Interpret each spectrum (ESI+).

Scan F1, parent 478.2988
75.0264 100 C3H7S+
81.0699 10 C6H9+
92.0526 28 C3H10NS+
93.0695 9 C7H9+
95.0856 15 C7H11+
99.0799 9 C6H11O+
107.0853 13 C8H11+
109.1014 11 C8H13+
121.1008 9 C9H13+
131.0862 10 C10H11+
133.1014 13 C10H13+
149.0962 9 C10H13O+
305.2262 9
315.1620 16 C16H27O4S+
333.1745 9
351.2301 30
369.2434 17 C24H33O3+
478.2981 77 precursor
-> Tentative composition C27H44NO4S+. Confidence 0.80. Retention 4.6 min.

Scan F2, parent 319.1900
71.0858 7 C5H11+
79.0546 8 C6H7+
80.9479 38
80.9526 6
81.0703 7 C6H9+
109.1007 9 C8H13+
112.1445 8
113.0598 16 C6H9O2+
123.1166 8 C9H15+
135.1169 7 C10H15+
165.0547 100 C9H9O3+
179.0701 7 C10H11O3+
181.8622 6
203.0714 7
231.1019 27 C14H15O3+ loss of C5H12O
319.1889 28 precursor
-> Likely formula C19H26O4 ([M+H]+, ion C19H27O4+). Confidence 0.76. Retention 6.5 min.
Ranked candidates for C19H26O4 [M+H]+: CC(C)=CCCC(C)=CCOCc1cc(C)c(O)c(O)c1C=O: 10% | CC(C)=CCCC(C)=CCOC(=O)c1c(C)cc(O)c(C)c1O: 6% | CC(C)=CCCC(C)=CCOC(=O)c1cc(C)c(O)c(C)c1O: 5% | something else: 79%

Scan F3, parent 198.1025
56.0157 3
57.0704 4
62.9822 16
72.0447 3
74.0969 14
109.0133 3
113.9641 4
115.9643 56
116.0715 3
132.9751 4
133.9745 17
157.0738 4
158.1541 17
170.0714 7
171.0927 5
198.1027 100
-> Precursor loses C2H4 to 170.0714. By mass alone: 170.0714 C10H8N3+, 74.0969 C4H12N+. Retention 7.8 min.

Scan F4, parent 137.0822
68.0498 11 C4H6N+ loss of C2H3N3
69.0448 6 C3H5N2+ loss of C3H4N2
94.0653 20
95.0604 41 C5H7N2+ loss of CH2N2
96.0556 16 C4H6N3+ loss of C2H3N
96.0683 7
96.0808 11
97.0761 12 C5H9N2+ loss of CN2
109.0509 5 C4H5N4+ loss of C2H4
109.0762 42
110.0599 5
110.0716 30 C5H8N3+ loss of HCN
110.0785 5
111.0551 17
119.0600 12
120.0557 14 C6H6N3+ loss of NH3
121.0762 5
137.0820 100 precursor
-> The ion is C6H9N4+. Confidence 1.00. Retention 8.5 min.

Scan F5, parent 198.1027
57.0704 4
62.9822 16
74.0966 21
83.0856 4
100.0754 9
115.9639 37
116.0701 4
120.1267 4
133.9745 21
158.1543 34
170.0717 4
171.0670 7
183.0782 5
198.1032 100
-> Precursor loses C2H4 to 170.0717. By mass alone: 170.0717 C10H8N3+, 83.0856 C6H11+, 57.0704 C4H9+. Retention 8.4 min.

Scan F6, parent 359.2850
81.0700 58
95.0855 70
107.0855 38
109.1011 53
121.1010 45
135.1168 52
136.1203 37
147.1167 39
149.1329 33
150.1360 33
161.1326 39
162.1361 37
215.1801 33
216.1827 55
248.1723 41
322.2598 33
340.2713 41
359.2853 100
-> By mass alone: 149.1329 C11H17+, 147.1167 C11H15+, 135.1168 C10H15+, 121.1010 C9H13+, 109.1011 C8H13+, 107.0855 C8H11+, 95.0855 C7H11+, 81.0700 C6H9+. Retention 5.8 min.

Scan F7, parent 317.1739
81.0697 5 C6H9+
105.0697 4 C8H9+
109.1011 4 C8H13+
113.0600 7 C6H9O2+
133.0649 13 C9H9O+
135.0796 3
139.1112 4 C9H15O+
151.0755 6 C9H11O2+
161.0599 6 C10H9O2+
162.0668 5
175.1115 5 C12H15O+
179.0702 90 C10H11O3+
180.0733 4
191.0701 3
219.1017 20 C13H15O3+ loss of C6H10O
243.1491 13
299.1646 7 C19H23O3+ loss of H2O
317.1746 100 precursor
-> Likely formula C19H24O4 ([M+H]+, ion C19H25O4+). Confidence 0.85. Retention 5.3 min.

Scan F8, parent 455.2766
57.0340 3
57.0705 3
69.0703 4 C5H9+
71.0860 3
83.0857 3
95.0854 3
97.1012 8 C7H13+
98.9841 39 H4O4P+
155.0105 100 C3H8O5P+
173.0211 14 C3H10O6P+
229.0467 13 C6H14O7P+
-> A weak lead: LPG O-15:1, C21H43O8P, [M+H]+. Confidence 0.50. Retention 6.2 min.

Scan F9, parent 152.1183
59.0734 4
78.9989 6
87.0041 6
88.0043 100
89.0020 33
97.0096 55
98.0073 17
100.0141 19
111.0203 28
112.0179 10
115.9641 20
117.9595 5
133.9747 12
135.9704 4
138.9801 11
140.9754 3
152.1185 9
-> Tentative composition C8H14N3+. This spectrum alone may not be enough to confirm it. Much of the strong signal is not assigned to this ion. Retention 8.4 min.

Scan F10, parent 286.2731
55.0548 10 C4H7+
57.0704 9 C4H9+
69.0701 16 C5H9+
71.0857 8 C5H11+
81.0700 34 C6H9+
83.0855 17 C6H11+
85.0650 8 C5H9O+
95.0857 42 C7H11+
97.1006 10 C7H13+
109.0666 7
109.1011 8 C8H13+
128.1338 8
173.1301 8
238.2551 8
240.9088 9
247.9113 8
268.2632 100 C17H34NO+ loss of H2O
268.2907 11
-> Likely formula C17H35NO2 ([M+H]+, ion C17H36NO2+). Confidence 0.90. Retention 5.5 min.

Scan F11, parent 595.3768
95.0856 5 C7H11+
105.0700 5 C8H9+
119.0859 5 C9H11+
133.1013 5 C10H13+
146.0605 6 C9H8NO+
159.0914 15 C10H11N2+
159.1180 5
180.1023 20 C10H14NO2+
188.0705 100 C11H10NO2+
205.0972 52 C11H13N2O2+
209.1325 9 C16H17+
211.1479 4 C16H19+
213.1626 4
227.1441 7
319.2420 23 C24H31+
337.2522 49 C24H33O+
468.7834 4
541.3418 23 C35H45N2O3+ loss of 3 H2O
-> Likely Trp-CA, CC(CCC(=O)NC(Cc1c[nH]c2ccccc12)C(=O)O)C1CCC2C3C(O)CC4CC(O)CCC4(C)C3CC(O)C12C or a close isomer (C35H50N2O6, [M+H]+). Likely class: Steroids and steroid derivatives. Confidence 0.71. Retention 5.3 min.
Ranked candidates for C35H50N2O6 [M+H]+: Trp-CA, CC(CCC(=O)NC(Cc1c[nH]c2ccccc12)C(=O)O)C1CCC2C3C(O)CC4CC(O)CCC4(C)C3CC(O)C12C: 21% | something else: 79%

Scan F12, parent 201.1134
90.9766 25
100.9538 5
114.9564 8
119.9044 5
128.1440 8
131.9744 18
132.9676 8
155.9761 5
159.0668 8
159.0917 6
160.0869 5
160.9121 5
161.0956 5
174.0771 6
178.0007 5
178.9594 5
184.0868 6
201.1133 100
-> Tentative composition C11H13N4+. This spectrum alone may not be enough to confirm it. Retention 8.6 min.

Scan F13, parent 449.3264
81.0699 14 C6H9+
95.0856 14 C7H11+
107.0853 5 C8H11+
109.1012 12 C8H13+
119.0856 5 C9H11+
121.1012 6 C9H13+
133.1011 5 C10H13+
135.0806 63 C9H11O+
135.1174 4
145.1008 5 C11H13+
147.1172 5 C11H15+
159.1169 12 C12H15+
161.0958 23 C11H13O+
161.1318 4 C12H17+
175.1117 100 C12H15O+
189.1270 35 C13H17O+
395.2932 14
413.3016 19
-> Tentative composition C27H45O5+. Confidence 0.76. Retention 5.4 min.

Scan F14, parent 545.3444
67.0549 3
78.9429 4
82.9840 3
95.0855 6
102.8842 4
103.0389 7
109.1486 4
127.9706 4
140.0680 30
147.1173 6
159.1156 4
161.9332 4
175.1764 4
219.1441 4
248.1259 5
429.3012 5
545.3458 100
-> By mass alone: 147.1173 C11H15+, 103.0389 C4H7O3+, 95.0855 C7H11+. Retention 4.4 min.

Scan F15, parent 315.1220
105.0335 17 C7H5O+
147.0802 3
149.0597 100 C9H9O2+
150.0630 6
187.1118 4
-> Likely Diethylene glycol dibenzoate, O=C(OCCOCCOC(=O)c1ccccc1)c1ccccc1 or a close isomer (C18H18O5, [M+H]+). Confidence 0.88. Retention 5.8 min.
Ranked candidates for C18H18O5 [M+H]+: Diethylene glycol dibenzoate, O=C(OCCOCCOC(=O)c1ccccc1)c1ccccc1: 42% | something else: 58%

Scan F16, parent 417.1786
67.0547 5 C5H7+
81.0700 8 C6H9+
93.0700 4
95.0854 12 C7H11+
107.0856 4 C8H11+
121.1012 5 C9H13+
123.0802 4 C8H11O+
125.0968 4
146.0577 6 C7H9NNaO+
147.1172 5 C11H15+
159.1165 4 C12H15+
167.0701 14 C9H11O3+
181.0481 4
267.1464 28 C15H20N2NaO+
293.1017 13 C16H16NNaO3+•
294.1099 100 C16H17NNaO3+
295.1129 5
417.1778 34 precursor
-> Tentative composition C23H26N2NaO4+. This ion alone may not settle the call. Confidence 0.80. Retention 4.3 min.

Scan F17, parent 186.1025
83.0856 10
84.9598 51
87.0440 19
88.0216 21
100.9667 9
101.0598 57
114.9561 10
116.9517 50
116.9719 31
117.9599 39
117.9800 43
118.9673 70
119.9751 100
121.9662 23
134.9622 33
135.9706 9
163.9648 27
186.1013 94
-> By mass alone: 83.0856 C6H11+. Retention 7.5 min.

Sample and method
Sample origin: Mus musculus
MS platform: Q Exactive
Preparation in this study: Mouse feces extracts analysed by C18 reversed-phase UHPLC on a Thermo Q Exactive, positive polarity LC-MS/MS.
Genotype: wild type
Medium: low-fat diet
Material: feces
Study: SEED - Fpr1
Repository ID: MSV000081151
